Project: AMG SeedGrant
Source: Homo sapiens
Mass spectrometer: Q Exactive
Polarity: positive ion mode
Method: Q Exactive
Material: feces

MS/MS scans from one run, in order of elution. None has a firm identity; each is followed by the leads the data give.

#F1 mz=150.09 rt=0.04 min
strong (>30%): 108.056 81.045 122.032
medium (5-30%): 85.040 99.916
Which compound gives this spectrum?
Fragments with one fitting formula: 81.045 C4H5N2+. No formula scored well. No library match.

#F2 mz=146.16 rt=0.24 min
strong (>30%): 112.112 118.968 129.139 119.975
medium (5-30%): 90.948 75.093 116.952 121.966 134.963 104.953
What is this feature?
No formula scored well. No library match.

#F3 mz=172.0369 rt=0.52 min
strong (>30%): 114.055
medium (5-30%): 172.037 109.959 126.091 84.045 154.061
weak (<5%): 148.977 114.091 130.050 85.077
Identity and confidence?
Fragments with one fitting formula: 84.045 C4H6NO+. No formula scored well. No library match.

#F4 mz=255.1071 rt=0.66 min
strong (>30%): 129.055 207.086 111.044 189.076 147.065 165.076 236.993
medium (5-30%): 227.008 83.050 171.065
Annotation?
Fragments with one fitting formula: 83.050 C5H7O+. No formula scored well. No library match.

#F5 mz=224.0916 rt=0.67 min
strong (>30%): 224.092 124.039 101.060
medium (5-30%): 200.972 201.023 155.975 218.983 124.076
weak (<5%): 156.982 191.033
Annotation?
Fragments with one fitting formula: 124.039 C6H6NO2+, 101.060 C5H9O2+. No formula scored well. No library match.

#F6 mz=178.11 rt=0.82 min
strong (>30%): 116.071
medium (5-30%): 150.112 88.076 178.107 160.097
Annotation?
No formula scored well. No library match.

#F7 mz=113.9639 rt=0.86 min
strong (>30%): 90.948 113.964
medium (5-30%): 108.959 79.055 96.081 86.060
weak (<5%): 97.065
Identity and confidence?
No formula scored well. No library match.

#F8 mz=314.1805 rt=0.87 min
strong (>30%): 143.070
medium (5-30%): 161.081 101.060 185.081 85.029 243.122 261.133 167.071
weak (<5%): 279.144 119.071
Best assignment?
Fragments with one fitting formula: 101.060 C5H9O2+, 85.029 C4H5O2+. No formula scored well. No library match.

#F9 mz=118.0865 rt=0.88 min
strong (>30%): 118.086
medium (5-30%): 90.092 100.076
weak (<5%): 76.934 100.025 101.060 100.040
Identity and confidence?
Fragments with one fitting formula: 100.076 C5H10NO+, 90.092 C4H12NO+. No formula scored well. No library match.

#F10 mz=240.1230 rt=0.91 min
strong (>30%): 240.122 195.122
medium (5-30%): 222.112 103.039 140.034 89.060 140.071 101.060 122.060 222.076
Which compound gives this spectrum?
Fragments with one fitting formula: 140.071 C7H10NO2+, 140.034 C6H6NO3+, 122.060 C7H8NO+, 103.039 C4H7O3+, 101.060 C5H9O2+, 89.060 C4H9O2+. No formula scored well. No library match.

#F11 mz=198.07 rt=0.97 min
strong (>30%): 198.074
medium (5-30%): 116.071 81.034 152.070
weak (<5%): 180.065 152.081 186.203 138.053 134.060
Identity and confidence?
Fragments with one fitting formula: 152.081 C7H10N3O+, 81.034 C5H5O+. No formula scored well. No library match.

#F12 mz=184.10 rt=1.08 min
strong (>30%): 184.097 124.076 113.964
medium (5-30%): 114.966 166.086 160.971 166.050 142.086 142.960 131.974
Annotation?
No formula scored well. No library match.

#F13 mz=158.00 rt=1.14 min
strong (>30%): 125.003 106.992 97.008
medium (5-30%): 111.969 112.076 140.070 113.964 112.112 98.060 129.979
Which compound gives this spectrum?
No formula scored well. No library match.

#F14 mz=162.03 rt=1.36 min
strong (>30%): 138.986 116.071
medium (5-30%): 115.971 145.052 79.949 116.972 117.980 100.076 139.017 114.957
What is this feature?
Reads as inorganic or metal-containing ion.

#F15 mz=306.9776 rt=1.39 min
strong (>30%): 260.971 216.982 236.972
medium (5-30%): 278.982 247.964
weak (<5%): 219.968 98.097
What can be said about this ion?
Reads as inorganic or metal-containing ion.

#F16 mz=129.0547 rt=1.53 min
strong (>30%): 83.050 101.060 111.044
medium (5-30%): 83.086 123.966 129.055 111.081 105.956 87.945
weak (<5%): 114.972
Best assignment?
Fragments with one fitting formula: 111.044 C6H7O2+, 101.060 C5H9O2+, 83.050 C5H7O+. No formula scored well. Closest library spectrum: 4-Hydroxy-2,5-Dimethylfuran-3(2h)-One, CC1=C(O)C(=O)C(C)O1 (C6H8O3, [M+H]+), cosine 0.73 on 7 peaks; too weak to name it.

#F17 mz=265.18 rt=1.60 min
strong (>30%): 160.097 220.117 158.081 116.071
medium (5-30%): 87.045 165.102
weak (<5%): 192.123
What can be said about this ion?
Fragments with one fitting formula: 87.045 C4H7O2+. No formula scored well. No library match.

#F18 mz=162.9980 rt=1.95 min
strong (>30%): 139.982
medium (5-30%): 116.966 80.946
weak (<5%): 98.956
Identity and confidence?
Reads as inorganic or metal-containing ion.

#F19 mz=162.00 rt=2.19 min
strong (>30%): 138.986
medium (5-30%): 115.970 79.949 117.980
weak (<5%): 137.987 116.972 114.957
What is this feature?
Reads as inorganic or metal-containing ion.

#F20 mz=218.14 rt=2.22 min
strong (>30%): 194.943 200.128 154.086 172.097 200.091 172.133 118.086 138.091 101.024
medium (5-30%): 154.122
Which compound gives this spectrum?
Fragments with one fitting formula: 118.086 C5H12NO2+, 101.024 C4H5O3+. No formula scored well. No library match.

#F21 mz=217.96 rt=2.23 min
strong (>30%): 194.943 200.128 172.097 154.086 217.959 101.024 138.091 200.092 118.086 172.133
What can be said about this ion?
No formula scored well. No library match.

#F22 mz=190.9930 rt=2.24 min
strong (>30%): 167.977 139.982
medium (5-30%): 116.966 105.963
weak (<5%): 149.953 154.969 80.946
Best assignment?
Reads as inorganic or metal-containing ion.

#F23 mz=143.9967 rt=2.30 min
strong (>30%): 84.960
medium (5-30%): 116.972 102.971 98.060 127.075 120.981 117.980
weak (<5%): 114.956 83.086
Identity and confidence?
Reads as inorganic or metal-containing ion.

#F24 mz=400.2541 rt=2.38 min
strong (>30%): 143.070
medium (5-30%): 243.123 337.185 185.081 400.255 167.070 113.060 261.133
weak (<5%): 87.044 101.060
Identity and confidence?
Fragments with one fitting formula: 113.060 C6H9O2+. No formula scored well. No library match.

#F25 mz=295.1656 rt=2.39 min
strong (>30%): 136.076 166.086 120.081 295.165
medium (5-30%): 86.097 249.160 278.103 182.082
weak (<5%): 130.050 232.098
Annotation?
Fragments with one fitting formula: 120.081 C8H10N+, 86.097 C5H12N+. No formula scored well. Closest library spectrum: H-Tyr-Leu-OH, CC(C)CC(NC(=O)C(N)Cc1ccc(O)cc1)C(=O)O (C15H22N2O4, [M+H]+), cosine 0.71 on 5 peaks; too weak to name it.

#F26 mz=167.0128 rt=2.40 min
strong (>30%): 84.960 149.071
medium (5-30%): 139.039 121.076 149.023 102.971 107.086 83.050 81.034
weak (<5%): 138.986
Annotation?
Fragments with one fitting formula: 83.050 C5H7O+. No formula scored well. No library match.

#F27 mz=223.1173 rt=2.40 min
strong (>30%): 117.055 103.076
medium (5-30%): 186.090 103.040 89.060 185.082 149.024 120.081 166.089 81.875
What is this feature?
Fragments with one fitting formula: 117.055 C5H9O3+, 103.076 C5H11O2+, 103.040 C4H7O3+, 89.060 C4H9O2+. No formula scored well. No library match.

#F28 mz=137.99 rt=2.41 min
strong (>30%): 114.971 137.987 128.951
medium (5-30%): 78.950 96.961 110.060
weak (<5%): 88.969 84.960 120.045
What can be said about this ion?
Reads as inorganic or metal-containing ion.

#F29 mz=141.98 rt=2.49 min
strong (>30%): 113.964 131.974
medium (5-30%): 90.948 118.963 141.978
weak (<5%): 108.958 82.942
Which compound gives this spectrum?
Reads as inorganic or metal-containing ion.

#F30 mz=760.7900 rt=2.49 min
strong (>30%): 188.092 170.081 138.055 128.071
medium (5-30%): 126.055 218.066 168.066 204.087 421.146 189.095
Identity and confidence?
Fragments with one fitting formula: 126.055 C6H8NO2+. No formula scored well. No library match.

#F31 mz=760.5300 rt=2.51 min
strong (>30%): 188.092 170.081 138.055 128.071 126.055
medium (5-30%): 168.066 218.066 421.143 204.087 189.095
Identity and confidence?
Fragments with one fitting formula: 168.066 C8H10NO3+, 126.055 C6H8NO2+. No formula scored well. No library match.

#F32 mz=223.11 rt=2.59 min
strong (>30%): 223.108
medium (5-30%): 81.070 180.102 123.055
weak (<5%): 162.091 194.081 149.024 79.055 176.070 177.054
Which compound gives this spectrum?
Fragments with one fitting formula: 81.070 C6H9+, 79.055 C6H7+. No formula scored well. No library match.

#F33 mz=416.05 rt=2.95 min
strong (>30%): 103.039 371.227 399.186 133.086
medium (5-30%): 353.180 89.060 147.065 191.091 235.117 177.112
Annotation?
Fragments with one fitting formula: 103.039 C4H7O3+, 89.060 C4H9O2+. No formula scored well. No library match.

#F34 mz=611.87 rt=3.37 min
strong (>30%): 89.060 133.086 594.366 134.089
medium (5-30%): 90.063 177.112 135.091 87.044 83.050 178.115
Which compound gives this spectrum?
Fragments with one fitting formula: 89.060 C4H9O2+, 87.044 C4H7O2+, 83.050 C5H7O+. No formula scored well. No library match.
